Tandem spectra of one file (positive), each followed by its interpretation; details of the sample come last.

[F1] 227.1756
strong (>30%): 227.176 [precursor] 114.092 [C6H12NO+ loss of C6H11NO] 100.113 [C6H14N+ loss of C6H9NO2]
medium (5-30%): 96.081 [C6H10N+ loss of C6H13NO2] 209.166 [C12H21N2O+ loss of H2O] 100.076 [C5H10NO+ loss of C7H13NO] 121.065 [C8H9O+ loss of C4H14N2O]
weak (<5%): 210.112 69.070 [C5H9+ loss of C7H14N2O2] 79.055 [C6H7+ loss of C6H16N2O2] 55.055 [C4H7+ loss of C8H16N2O2] 181.101 93.071 [C7H9+ loss of C5H14N2O2] 199.075 111.044 [C6H7O2+ loss of C6H16N2] 182.118 83.050 97.065 163.075 139.076 210.076 171.081 86.097 109.065 182.081 128.071 167.069 185.096 113.107 107.086 83.086 121.102 181.066 81.070 181.084 155.085
Interpretation: The ion is C12H23N2O2+. This scan alone may not settle the call. Estimated probability 0.97. It comes off at 2.0 min.

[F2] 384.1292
strong (>30%): 74.097 [C4H12N+]
medium (5-30%): 366.121 [C17H20NO8+ loss of H2O] 348.112 57.071 [C4H9+] 338.128 246.079 274.109 [C15H16NO4+ loss of C2H6O5] 349.098 320.116 292.085 302.104 [C16H16NO5+ loss of CH6O4] 306.099 246.111 231.102 [C14H15O3+ loss of C3H7NO6] 175.077 [C11H11O2+] 259.101 289.116 201.090 236.094 324.150 217.087 [C13H13O3+ loss of C4H9NO6] 203.108 [C13H15O2+ loss of C4H7NO7] 230.085 232.098 [C13H14NO3+ loss of C4H8O6] 228.066 216.102 [C13H14NO2+ loss of C4H8O7] 107.086 [C8H11+] 164.071 [C9H10NO2+]
Interpretation: The ion is C17H22NO9+. This scan alone may not settle the call. Estimated probability 0.92. It comes off at 2.0 min.

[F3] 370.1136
strong (>30%): 74.097 [C4H12N+]
medium (5-30%): 352.096 306.099 [C15H16NO6+ loss of CH2O2 + H2O] 219.236 334.090 57.071 [C4H9+] 232.097 [C13H14NO3+ loss of C3H6O6] 278.104 [C14H16NO5+ loss of C2H4O4] 324.107 352.143 297.143 334.129 260.093 [C14H14NO4+ loss of C2H6O5] 244.097 [C14H14NO3+ loss of C2H6O6] 110.060 [C6H8NO+] 220.097 [C12H14NO3+ loss of C4H6O6] 234.111 175.075 [C11H11O2+ loss of C5H9NO7] 217.085 236.094 288.087 [C15H14NO5+ loss of CH6O4] 262.107 292.083 [C14H14NO6+ loss of C2H6O3] 177.091 [C11H13O2+ loss of C5H7NO7] 246.074 310.093 [C14H16NO7+ loss of C2H4O2] 325.140 282.101 162.055 [C9H8NO2+] 150.092 [C9H12NO+] 128.070 [C6H10NO2+] 174.092 [C11H12NO+ loss of C5H8O8] 154.047 178.087 [C10H12NO2+ loss of C6H8O7] 201.091 [C13H13O2+ loss of C3H7NO7] 152.071 [C8H10NO2+]
Interpretation: Best ion formula, uncertain: C16H20NO9+. Estimated probability 0.81. It comes off at 2.0 min.

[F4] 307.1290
strong (>30%): 307.129 [precursor] 289.118
medium (5-30%): 261.121 173.096 [C12H13O+ loss of C3H6N2O4] 215.107 [C14H15O2+ loss of CH4N2O3] 145.102 [C11H13+ loss of C4H6N2O5] 218.118 [C13H16NO2+ loss of C2H3NO3] 201.091 [C13H13O2+ loss of C2H6N2O3] 171.081 [C12H11O+ loss of C3H8N2O4] 289.078 143.085 [C11H11+ loss of C4H8N2O5] 216.103 [C13H14NO2+ loss of C2H5NO3] 159.081 [C11H11O+ loss of C4H8N2O4] 289.156 187.076 [C12H11O2+ loss of C3H8N2O3] 263.139 131.086 [C10H11+ loss of C5H8N2O5] 244.097 [C14H14NO3+ loss of CH5NO2] 201.055 [C12H9O3+ loss of C3H10N2O2] 199.076 [C13H11O2+ loss of C2H8N2O3] 262.108 [C14H16NO4+ loss of CH3NO] 290.104 [C15H16NO5+ loss of NH3] 147.081 [C10H11O+ loss of C5H8N2O4] 189.090 215.070 [C13H11O3+ loss of C2H8N2O2] 161.096 [C11H13O+ loss of C4H6N2O4] 174.091 163.075 [C10H11O2+ loss of C5H8N2O3] 110.061 [C6H8NO+ loss of C9H11NO4] 173.060 [C11H9O2+ loss of C4H10N2O3] 145.065 [C10H9O+ loss of C5H10N2O4] 221.092 [C11H13N2O3+ loss of C4H6O2] 124.076 [C7H10NO+ loss of C8H9NO4] 271.104 223.876 202.086 [C12H12NO2+ loss of C3H7NO3]
Interpretation: Best ion formula, uncertain: C15H19N2O5+. Estimated probability 0.81. It comes off at 2.0 min.

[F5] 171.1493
strong (>30%): 89.071 [C3H9N2O+ loss of C6H10] 171.149 [precursor] 72.045 [C3H6NO+ loss of C6H13N]
medium (5-30%): 83.086 [C6H11+ loss of C3H8N2O] 111.045 143.086 148.977 55.055 [C4H7+ loss of C5H12N2O] 125.060 156.094
weak (<5%): 97.065 [C6H9O+ loss of C3H10N2] 83.049 [C5H7O+ loss of C4H12N2] 153.110 153.055 128.062 111.081 [C7H11O+ loss of C2H8N2] 79.055 97.029 69.034 130.966 89.940 69.070 107.951
Interpretation: C9H19N2O+; most likely C9H18N2O as [M+H]+. No structure assigned. Estimated probability 0.87. It comes off at 2.0 min.
Candidates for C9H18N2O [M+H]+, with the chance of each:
  3-Cyclohexyl-1,1-dimethylurea, CN(C)C(=O)NC1CCCCC1, p=14%
  not listed, p=86%

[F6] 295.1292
strong (>30%): 295.128 [precursor] 277.118 249.122
medium (5-30%): 245.128 175.075 [C11H11O2+ loss of C3H8N2O3] 232.096 161.060 [C10H9O2+ loss of C4H10N2O3] 277.155 278.103 [C14H16NO5+ loss of NH3] 263.143 250.106 159.080 [C11H11O+ loss of C3H8N2O4] 147.081 [C10H11O+ loss of C4H8N2O4] 203.071 [C12H11O3+ loss of C2H8N2O2] 235.107 131.086 [C10H11+ loss of C4H8N2O5] 206.118 [C12H16NO2+ loss of C2H3NO3] 123.079 218.164 189.054 189.090 277.084 204.103 [C12H14NO2+ loss of C2H5NO3] 133.065 [C9H9O+ loss of C5H10N2O4] 135.081 [C9H11O+ loss of C5H8N2O4] 249.081 162.091 [C10H12NO+ loss of C4H7NO4] 163.076 [C10H11O2+ loss of C4H8N2O3] 136.075 [C8H10NO+ loss of C6H9NO4] 249.159 133.101 [C10H13+ loss of C4H6N2O5] 231.105 105.070 [C8H9+ loss of C6H10N2O5] 185.096 [C13H13O+ loss of CH6N2O4] 149.059 [C9H9O2+ loss of C5H10N2O3] 215.082 [C12H11N2O2+ loss of C2H8O3]
Interpretation: Best ion formula, uncertain: C14H19N2O5+. Estimated probability 0.90. It comes off at 2.0 min.

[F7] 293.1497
strong (>30%): 293.151 [precursor]
medium (5-30%): 247.145 [C14H19N2O2+ loss of CH2O2] 275.140 [C15H19N2O3+ loss of H2O] 275.102 159.080 247.106 201.092 [C13H13O2+ loss of C2H8N2O2] 229.087 [C14H13O3+ loss of CH8N2O]
weak (<5%): 173.096 [C12H13O+ loss of C3H8N2O3] 261.124 [C14H17N2O3+ loss of CH4O] 147.081 [C10H11O+ loss of C5H10N2O3] 187.075 [C12H11O2+ loss of C3H10N2O2] 131.086 [C10H11+ loss of C5H10N2O4] 119.086 [C9H11+ loss of C6H10N2O4] 227.118 [C14H15N2O+ loss of CH6O3] 161.096 [C11H13O+ loss of C4H8N2O3] 124.076 [C7H10NO+ loss of C8H11NO3] 176.107 [C11H14NO+ loss of C4H7NO3] 145.101 [C11H13+ loss of C4H8N2O4] 190.087 [C11H12NO2+ loss of C4H9NO2] 133.102 [C10H13+ loss of C5H8N2O4] 175.075 [C11H11O2+ loss of C4H10N2O2] 231.150 [C14H19N2O+ loss of CH2O3] 155.087 [C12H11+ loss of C3H10N2O4] 177.092 [C11H13O2+ loss of C4H8N2O2] 105.070 [C8H9+ loss of C7H12N2O4] 221.130 [C12H17N2O2+ loss of C3H4O2] 107.086 [C8H11+ loss of C7H10N2O4] 204.102 [C12H14NO2+ loss of C3H7NO2] 159.116 109.065 [C7H9O+ loss of C8H12N2O3] 145.065 [C10H9O+ loss of C5H12N2O3] 275.066 204.139 [C13H18NO+ loss of C2H3NO3] 135.081 [C9H11O+ loss of C6H10N2O3] 202.086 [C12H12NO2+ loss of C3H9NO2]
Interpretation: C15H21N2O4+; most likely C15H20N2O4 as [M+H]+. No structure assigned. Estimated probability 0.80. It comes off at 2.0 min.

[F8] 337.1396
strong (>30%): 337.139 [precursor] 319.128
medium (5-30%): 291.133 291.091 245.083 319.090 175.075 [C11H11O2+ loss of C5H10N2O4] 320.113 273.117 74.097 [C4H12N+] 277.117 189.091 [C12H13O2+ loss of C4H8N2O4] 143.086 [C11H11+ loss of C5H10N2O6] 217.087 [C13H13O3+ loss of C3H8N2O3] 273.081 187.076 [C12H11O2+ loss of C4H10N2O4] 203.070 [C12H11O3+ loss of C4H10N2O3] 173.096 [C12H13O+ loss of C4H8N2O5] 231.067 [C13H11O4+ loss of C3H10N2O2] 185.097 [C13H13O+ loss of C3H8N2O5] 199.076 [C13H11O2+ loss of C3H10N2O4] 301.116 161.097 [C11H13O+ loss of C5H8N2O5] 159.081 [C11H11O+ loss of C5H10N2O5] 201.091 [C13H13O2+ loss of C3H8N2O4] 319.166 227.107 [C15H15O2+ loss of CH6N2O4] 227.070 [C14H11O3+ loss of C2H10N2O3] 292.119 [C15H18NO5+ loss of CH3NO] 131.086 [C10H11+] 157.101 [C12H13+ loss of C4H8N2O6] 147.081 [C10H11O+ loss of C6H10N2O5] 171.081 [C12H11O+ loss of C4H10N2O5] 162.091 [C10H12NO+ loss of C6H9NO5] 83.050 [C5H7O+] 124.076 [C7H10NO+]
Interpretation: Best ion formula, uncertain: C16H21N2O6+. Estimated probability 0.85. It comes off at 2.1 min.

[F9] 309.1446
strong (>30%): 309.145 [precursor] 291.134
medium (5-30%): 291.096 263.138 159.081 [C11H11O+ loss of C4H10N2O4] 277.118 263.099 203.071 [C12H11O3+ loss of C3H10N2O2] 217.087 [C13H13O3+ loss of C2H8N2O2] 175.076 [C11H11O2+ loss of C4H10N2O3] 190.087 [C11H12NO2+ loss of C4H9NO3] 273.122 246.113 [C14H16NO3+ loss of CH5NO2] 173.096 [C12H13O+ loss of C3H8N2O4] 245.083 [C14H13O4+ loss of CH8N2O] 292.118 [C15H18NO5+ loss of NH3] 124.076 [C7H10NO+ loss of C8H11NO4] 119.086 [C9H11+ loss of C6H10N2O5] 161.096 [C11H13O+ loss of C4H8N2O4] 202.087 [C12H12NO2+ loss of C3H9NO3] 147.080 [C10H11O+ loss of C5H10N2O4] 203.106 247.144 189.091 [C12H13O2+ loss of C3H8N2O3] 233.128 245.127 161.060 [C10H9O2+ loss of C5H12N2O3] 163.076 [C10H11O2+ loss of C5H10N2O3] 218.082 [C12H12NO3+ loss of C3H9NO2] 105.070 [C8H9+] 148.076 [C9H10NO+ loss of C6H11NO4] 204.102 [C12H14NO2+ loss of C3H7NO3] 110.060 [C6H8NO+ loss of C9H13NO4] 246.077 [C13H12NO4+ loss of C2H9NO] 145.102 [C11H13+ loss of C4H8N2O5] 199.076 [C13H11O2+ loss of C2H10N2O3]
Interpretation: C15H21N2O5+; most likely C15H20N2O5 as [M+H]+. No structure assigned. Estimated probability 0.79. It comes off at 2.1 min.

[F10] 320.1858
strong (>30%): 320.186 [precursor]
medium (5-30%): 176.144 [C12H18N+ loss of C6H8O4]
weak (<5%): 74.097 [C4H12N+] 201.112 [C10H17O4+ loss of C8H9N] 274.113 230.155 [C15H20NO+ loss of C3H6O3] 302.106 256.101 302.143 84.045 [C4H6NO+] 275.140 111.044 [C6H7O2+] 143.085 [C11H11+ loss of C7H15NO4] 107.086 [C8H11+] 86.061 [C4H8NO+] 168.103 [C9H14NO2+ loss of C9H12O2] 303.319 159.082 [C11H11O+ loss of C7H15NO3] 260.095 284.132 264.083 260.765 127.075 [C7H11O2+ loss of C11H15NO2] 64.065 59.090
Interpretation: Best ion formula, uncertain: C18H26NO4+. Estimated probability 0.69. It comes off at 2.1 min.

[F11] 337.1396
strong (>30%): 337.139 [precursor] 319.128
medium (5-30%): 291.132 217.085 74.097 [C4H12N+] 273.118 291.089 173.096 [C12H13O+ loss of C4H8N2O5] 185.096 [C13H13O+ loss of C3H8N2O5] 245.082 [C14H13O4+ loss of C2H8N2O2] 274.108 [C15H16NO4+ loss of CH5NO2] 201.091 [C13H13O2+ loss of C3H8N2O4] 319.090 147.081 [C10H11O+ loss of C6H10N2O5] 199.076 [C13H11O2+ loss of C3H10N2O4] 159.080 [C11H11O+ loss of C5H10N2O5] 277.119 [C14H17N2O4+ loss of C2H4O2] 161.096 [C11H13O+ loss of C5H8N2O5] 320.113 229.087 [C14H13O3+ loss of C2H8N2O3] 189.091 [C12H13O2+ loss of C4H8N2O4] 319.168 145.101 [C11H13+ loss of C5H8N2O6] 227.070 [C14H11O3+ loss of C2H10N2O3] 273.078 124.076 [C7H10NO+] 231.102 [C14H15O3+ loss of C2H6N2O3] 143.086 [C11H11+ loss of C5H10N2O6] 203.107 [C13H15O2+ loss of C3H6N2O4] 301.115 246.112 159.117 [C12H15+ loss of C4H6N2O6] 232.097 83.050 [C5H7O+] 302.102 213.091 [C14H13O2+ loss of C2H8N2O4]
Interpretation: Best ion formula, uncertain: C16H21N2O6+. This scan alone may not settle the call. Estimated probability 0.82. It comes off at 2.2 min.

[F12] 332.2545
strong (>30%): 114.092 [C6H12NO+] 74.097 [C4H12N+] 241.155
medium (5-30%): 259.165 [C12H23N2O4+ loss of C4H11N] 224.128 96.081 [C6H10N+] 172.061 [C7H10NO4+ loss of C9H24N2]
weak (<5%): 206.119 131.118 [C6H15N2O+] 111.044 [C6H7O2+] 128.071 286.111 57.071 251.092 101.061 314.112 297.097 233.079 87.045 122.016 287.138 140.034 136.076 258.083 227.081 161.829 151.140 292.687
Interpretation: Best ion formula, uncertain: C16H34N3O4+. Estimated probability 0.57. It comes off at 2.2 min.

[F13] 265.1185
strong (>30%): 265.118 [precursor] 247.107
medium (5-30%): 247.143 233.128 215.118 219.066 [C12H11O4+ loss of CH6N2] 131.086 [C10H11+ loss of C3H6N2O4] 119.086 [C9H11+ loss of C4H6N2O4] 159.081 [C11H11O+ loss of C2H6N2O3] 192.102 219.115 135.080 [C9H11O+ loss of C4H6N2O3] 133.101 [C10H13+ loss of C3H4N2O4] 145.065 [C10H9O+ loss of C3H8N2O3] 163.075 [C10H11O2+ loss of C3H6N2O2] 177.091 [C11H13O2+ loss of C2H4N2O2] 145.101 [C11H13+ loss of C2H4N2O4] 204.102 [C12H14NO2+ loss of CH3NO2] 201.090 191.070 173.097 [C12H13O+ loss of CH4N2O3] 149.096 [C10H13O+ loss of C3H4N2O3] 147.080 [C10H11O+ loss of C3H6N2O3] 221.129 [C12H17N2O2+ loss of CO2] 149.060 [C9H9O2+ loss of C4H8N2O2] 105.070 [C8H9+ loss of C5H8N2O4] 177.054 161.096 [C11H13O+ loss of C2H4N2O3] 121.102 [C9H13+ loss of C4H4N2O4] 176.107 [C11H14NO+ loss of C2H3NO3]
weak (<5%): 191.105 93.071 [C7H9+ loss of C6H8N2O4] 175.075 124.076 [C7H10NO+ loss of C6H7NO3] 220.096 135.044 [C8H7O2+ loss of C5H10N2O2]
Interpretation: The ion is C13H17N2O4+. Estimated probability 0.98. It comes off at 2.2 min.

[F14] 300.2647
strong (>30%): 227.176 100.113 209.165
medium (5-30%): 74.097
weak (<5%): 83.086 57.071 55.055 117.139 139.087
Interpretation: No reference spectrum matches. Candidate ion formulas, none certain: C16H34N3O2+ (77% of fragment height). If right, neutral C16H33N3O2, [M+H]+. If C16H34N3O2+: assigned ions: 227.176 C12H23N2O2+, 100.113 C6H14N+, 74.097 C4H12N+. It comes off at 2.2 min.

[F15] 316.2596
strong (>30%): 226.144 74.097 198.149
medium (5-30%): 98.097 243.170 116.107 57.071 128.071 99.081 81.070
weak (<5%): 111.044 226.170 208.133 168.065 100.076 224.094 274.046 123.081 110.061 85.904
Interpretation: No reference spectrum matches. Candidate ion formulas, none certain: C16H34N3O3+ (56% of fragment height). Fragments with one fitting formula: 128.071 C6H10NO2+, 116.107 C6H14NO+, 99.081 C6H11O+, 98.097 C6H12N+, 81.070 C6H9+, 74.097 C4H12N+. It comes off at 2.2 min.

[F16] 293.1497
strong (>30%): 293.151 [precursor]
medium (5-30%): 275.139 [C15H19N2O3+ loss of H2O] 275.101 218.150 247.101 159.081 [C11H11O+ loss of C4H10N2O3] 124.076 [C7H10NO+ loss of C8H11NO3] 131.086 [C10H11+ loss of C5H10N2O4] 173.096 [C12H13O+ loss of C3H8N2O3] 110.060 [C6H8NO+ loss of C9H13NO3] 122.060 [C7H8NO+ loss of C8H13NO3] 229.088 187.075 [C12H11O2+ loss of C3H10N2O2] 201.091 [C13H13O2+ loss of C2H8N2O2] 177.091 [C11H13O2+ loss of C4H8N2O2] 145.064 [C10H9O+ loss of C5H12N2O3] 145.101 [C11H13+ loss of C4H8N2O4] 157.101 [C12H13+ loss of C3H8N2O4] 248.127 147.081 [C10H11O+ loss of C5H10N2O3] 247.145 [C14H19N2O2+ loss of CH2O2] 137.060 [C8H9O2+ loss of C7H12N2O2] 91.055 [C7H7+] 119.086 [C9H11+ loss of C6H10N2O4] 189.091 [C12H13O2+ loss of C3H8N2O2] 95.050 [C6H7O+ loss of C9H14N2O3] 133.102 [C10H13+ loss of C5H8N2O4] 248.093 [C13H14NO4+ loss of C2H7N] 167.082 [C8H11N2O2+ loss of C7H10O2] 105.070 [C8H9+ loss of C7H12N2O4] 109.065 [C7H9O+ loss of C8H12N2O3] 176.107 [C11H14NO+ loss of C4H7NO3] 175.075 [C11H11O2+ loss of C4H10N2O2] 93.071 [C7H9+]
weak (<5%): 261.124 [C14H17N2O3+ loss of CH4O] 249.159
Interpretation: C15H21N2O4+; most likely C15H20N2O4 as [M+H]+. No structure assigned. Estimated probability 0.78. It comes off at 2.2 min.

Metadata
Source given for the study: environmental samples
Acquired on: Q Exactive HF
Preparation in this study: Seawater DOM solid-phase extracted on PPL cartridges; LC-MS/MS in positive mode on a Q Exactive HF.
Material: seawater dissolved organic matter
Setting: incubation experiment E3
Extract: PPL solid-phase extraction
Method: LC-MS/MS positive mode, Q Exactive HF
Study: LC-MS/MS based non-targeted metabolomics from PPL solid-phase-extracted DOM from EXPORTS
Keywords: DOM, LC-MS/MS
